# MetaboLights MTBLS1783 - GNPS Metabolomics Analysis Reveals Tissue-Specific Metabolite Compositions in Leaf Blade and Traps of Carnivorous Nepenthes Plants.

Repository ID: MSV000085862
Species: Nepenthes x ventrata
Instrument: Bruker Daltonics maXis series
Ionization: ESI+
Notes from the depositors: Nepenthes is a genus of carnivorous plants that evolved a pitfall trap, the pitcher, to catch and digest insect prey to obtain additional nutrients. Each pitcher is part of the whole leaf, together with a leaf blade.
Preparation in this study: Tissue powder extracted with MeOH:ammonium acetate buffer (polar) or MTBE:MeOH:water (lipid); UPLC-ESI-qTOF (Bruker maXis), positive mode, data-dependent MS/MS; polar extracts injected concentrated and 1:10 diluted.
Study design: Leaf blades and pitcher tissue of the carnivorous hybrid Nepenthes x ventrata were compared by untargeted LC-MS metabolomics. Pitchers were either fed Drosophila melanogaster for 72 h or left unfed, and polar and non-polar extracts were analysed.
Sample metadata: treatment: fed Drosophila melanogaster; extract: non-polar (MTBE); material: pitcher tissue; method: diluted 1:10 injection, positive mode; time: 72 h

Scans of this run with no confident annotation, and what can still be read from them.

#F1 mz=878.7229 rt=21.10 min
79.0541 23.8 C6H7+,
81.0706 33.5 C6H9+,
85.0993 18.3 C6H13+,
96.0890 17.8,
121.1120 27.4,
125.0973 19.8,
147.1216 33.5,
153.1504 22.3,
226.9540 24.9,
242.9266 21.3,
263.2386 17.3 C18H31O+,
303.2287 18.8 C20H31O2+,
507.0499 19.3,
575.4980 39.6 C37H67O4+,
576.4970 25.9 C36H66NO4+,
597.4871 29.9 C39H65O4+,
599.4982 33.0 C39H67O4+,
600.5170 24.9,
602.7617 19.3,
621.4725 35.5,
622.4984 23.8 C37H68NO6+,
878.7282 100.0 C56H96NO6+ precursor
Ion formula probably C56H96NO6+. Estimated probability 0.81.

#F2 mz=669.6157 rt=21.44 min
57.0689 7.6 C4H9+,
97.0986 18.9,
105.0722 6.7,
111.1117 10.3,
121.0183 6.5,
121.0978 9.4,
122.0717 6.5,
125.1339 12.0,
135.0789 7.3 C9H11O+,
137.1350 7.1,
140.1062 7.6,
149.0953 100.0 C10H13O+,
151.0739 7.8 C9H11O2+,
161.0923 9.0,
165.0902 47.1 C10H13O2+,
167.1056 22.5 C10H15O2+,
237.0679 6.7,
239.2417 7.8,
391.3160 8.6 C25H43O3+,
403.3208 21.9 C26H43O3+,
532.9077 9.4,
669.6161 9.9 C45H81O3+ precursor
Ion C45H81O3+, likely [M+H]+ of C45H80O3; structure open. Estimated probability 0.75.
Candidates for C45H80O3 [M+H]+, with the chance of each: 0.48 CCCCCCCCCCCCCCCC(=O)Oc1c(C)c(C)c2c(c1C)CCC(C)(CCCC(C)CCCC(C)CCCC(C)C)O2; 0.10 CCCCCCCCCCCCCCCCC1(C)CCc2c(C)c(OC(=O)CCCCCCCCCCCCCCC)c(C)c(C)c2O1; 0.42 none of these

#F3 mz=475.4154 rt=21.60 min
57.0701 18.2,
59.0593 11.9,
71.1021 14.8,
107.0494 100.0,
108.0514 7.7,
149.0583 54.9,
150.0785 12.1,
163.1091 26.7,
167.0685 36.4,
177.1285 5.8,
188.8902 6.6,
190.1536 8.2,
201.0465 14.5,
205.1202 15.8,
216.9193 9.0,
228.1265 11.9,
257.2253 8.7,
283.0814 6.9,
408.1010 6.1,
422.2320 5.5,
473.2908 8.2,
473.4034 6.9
Low-mass fragments fit 59.0593 C2H7N2+, 57.0701 C4H9+.
